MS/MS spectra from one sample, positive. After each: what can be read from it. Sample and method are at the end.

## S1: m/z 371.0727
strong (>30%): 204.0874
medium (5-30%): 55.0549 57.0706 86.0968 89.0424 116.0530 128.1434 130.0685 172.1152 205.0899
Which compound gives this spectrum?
Small ions: 128.1434 C8H18N+, 86.0968 C5H12N+, 57.0706 C4H9+, 55.0549 C4H7+. Formula candidates: C15H19N2O5S2+, score 0.35. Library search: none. It comes off at 2418 s.

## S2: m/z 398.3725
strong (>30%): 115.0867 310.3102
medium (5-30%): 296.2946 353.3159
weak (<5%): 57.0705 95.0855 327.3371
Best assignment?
Precursor loses C2H7N to 353.3159. Small ions: 115.0867 C5H11N2O+. Formula candidates: C23H48N3O2+, score 0.76. Top candidate: [M+H]+ of C23H47N3O2. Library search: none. It comes off at 2417 s.

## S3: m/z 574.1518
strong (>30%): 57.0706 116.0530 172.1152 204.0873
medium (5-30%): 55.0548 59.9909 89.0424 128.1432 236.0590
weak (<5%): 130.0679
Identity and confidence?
Small ions: 128.1432 C8H18N+, 57.0706 C4H9+, 55.0548 C4H7+. Formula candidates: C31H28NO8S+, score 0.56. Top candidate: [M+H]+ of C31H27NO8S. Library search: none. It comes off at 2417 s.

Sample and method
Source given for the study: environmental samples
Study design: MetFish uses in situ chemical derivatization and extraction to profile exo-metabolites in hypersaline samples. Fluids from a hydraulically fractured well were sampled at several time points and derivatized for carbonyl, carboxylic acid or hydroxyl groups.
Sample metadata: method: carboxylic derivatization
Study: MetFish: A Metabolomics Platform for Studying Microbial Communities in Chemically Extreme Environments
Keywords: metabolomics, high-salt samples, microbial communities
